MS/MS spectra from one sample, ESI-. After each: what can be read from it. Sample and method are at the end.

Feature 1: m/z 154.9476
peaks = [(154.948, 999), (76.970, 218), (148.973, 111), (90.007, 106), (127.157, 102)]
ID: Best ion formula, uncertain: C2H3O4S2-. This scan alone may not settle the call. The spectrum may be mixed. RT = 988 s Collision energy 77.

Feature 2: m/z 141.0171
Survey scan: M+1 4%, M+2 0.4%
peaks = [(59.014, 999, "C2H3O2- (C2H3NaO2 lost)")]
ID: Best ion formula, uncertain: C4H6NaO4-. This ion alone may not settle the call. Confidence 0.81. RT = 989 s Collision energy 77.

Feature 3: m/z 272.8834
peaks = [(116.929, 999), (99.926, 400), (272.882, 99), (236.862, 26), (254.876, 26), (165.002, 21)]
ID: Reads as inorganic or metal-containing ion. This scan alone may not settle the call. Confidence 0.78. RT = 989 s Collision energy 77.

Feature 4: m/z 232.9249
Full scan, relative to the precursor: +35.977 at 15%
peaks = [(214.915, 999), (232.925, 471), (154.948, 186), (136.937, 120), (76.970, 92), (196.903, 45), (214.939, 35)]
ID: Reads as inorganic or metal-containing ion. Confidence 0.80. RT = 989 s Collision energy 77.

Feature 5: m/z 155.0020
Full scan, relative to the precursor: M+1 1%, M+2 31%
peaks = [(76.970, 999, "CHO2S- (C2H6O3 lost)"), (59.014, 523, "C2H3O2- (CH4O3S lost)"), (56.085, 322)]
ID: Best ion formula, uncertain: C3H7O5S-. Confidence 0.57. RT = 989 s Collision energy 77.
Possible structures for C3H8O5S [M-H]- (probability): methyl 2,2-dihydroxyethanesulfonate, COS(=O)(=O)CC(O)O: 13% | none of these: 87%

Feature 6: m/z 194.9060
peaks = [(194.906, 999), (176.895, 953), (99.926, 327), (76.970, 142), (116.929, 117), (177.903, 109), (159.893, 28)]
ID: Reads as inorganic or metal-containing ion. Confidence 0.80. RT = 990 s Collision energy 77.

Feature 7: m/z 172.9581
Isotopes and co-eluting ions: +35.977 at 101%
peaks = [(154.948, 999, "C2H3O4S2- (H2O lost)"), (76.970, 188, "CHO2S- (CH4O3S lost)"), (172.958, 69, "C2H5O5S2- precursor"), (59.967, 22), (160.146, 20)]
ID: Best ion formula, uncertain: C2H5O5S2-. This ion alone may not settle the call. Confidence 0.56. RT = 991 s Collision energy 77.

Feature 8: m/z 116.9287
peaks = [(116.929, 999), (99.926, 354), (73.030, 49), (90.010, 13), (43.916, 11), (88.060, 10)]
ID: Reads as inorganic or metal-containing ion. Confidence 0.65. RT = 991 s Collision energy 77.

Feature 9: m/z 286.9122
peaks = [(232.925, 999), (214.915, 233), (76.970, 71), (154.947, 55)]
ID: Reads as inorganic or metal-containing ion. This scan alone may not settle the call. Confidence 0.78. RT = 991 s Collision energy 77.

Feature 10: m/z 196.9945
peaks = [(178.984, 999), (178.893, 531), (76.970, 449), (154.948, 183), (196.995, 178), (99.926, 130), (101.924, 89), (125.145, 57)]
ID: Reads as inorganic or metal-containing ion. Confidence 0.80. RT = 991 s Collision energy 77.

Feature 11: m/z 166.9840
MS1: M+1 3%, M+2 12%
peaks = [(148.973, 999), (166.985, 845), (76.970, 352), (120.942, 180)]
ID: Reads as inorganic or metal-containing ion. Confidence 0.80. RT = 991 s Collision energy 77.

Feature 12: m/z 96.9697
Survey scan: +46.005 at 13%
peaks = [(78.959, 999, "CClO2- (H2O lost)"), (96.970, 344, "CH2ClO3- precursor"), (80.005, 69), (79.958, 62)]
ID: Best ion formula, uncertain: CH2ClO3-. Confidence 0.83. RT = 991 s Collision energy 77.
Possible structures for CH3ClO3 [M-H]- (probability): chloromethanetriol, OC(O)(O)Cl: 14% | none of these: 86%

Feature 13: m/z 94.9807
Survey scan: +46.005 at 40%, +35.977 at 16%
peaks = [(76.970, 999, "CHO2S- (H2O lost)"), (94.981, 430, "CH3O3S- precursor"), (90.029, 66)]
ID: Composition CH3O3S-; not identified further. This scan alone may not settle the call. Confidence 0.98. RT = 992 s Collision energy 77.
Possible structures for CH4O3S [M-H]- (probability): Methanesulfonic acid, CS(=O)(=O)O: 22% | C=S(=O)(O)O: 5% | hydroxymethanesulfinic acid, O=S(O)CO: 3% | none of these: 70%

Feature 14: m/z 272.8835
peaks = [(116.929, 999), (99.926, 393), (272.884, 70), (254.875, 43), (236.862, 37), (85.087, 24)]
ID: Reads as inorganic or metal-containing ion. This scan alone may not settle the call. Confidence 0.78. RT = 992 s Collision energy 77.

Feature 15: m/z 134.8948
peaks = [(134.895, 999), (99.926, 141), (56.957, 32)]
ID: Reads as inorganic or metal-containing ion. This scan alone may not settle the call. Confidence 0.78. RT = 994 s Collision energy 77.

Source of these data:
Organism: Escherichia coli
Acquired on: Thermo Orbitrap Exploris 240
Sample: treatment: untreated growth control; strain: clinical isolate; time: 0 h; material: bacterial cell pellet
Project: Evaluation of in vitro pharmacodynamic drug interactions of ceftazidime-avibactam with tigecycline in ESBL- (extended spectrum beta-lactamase) and carbapenemase producing Escherichia coli
Accession: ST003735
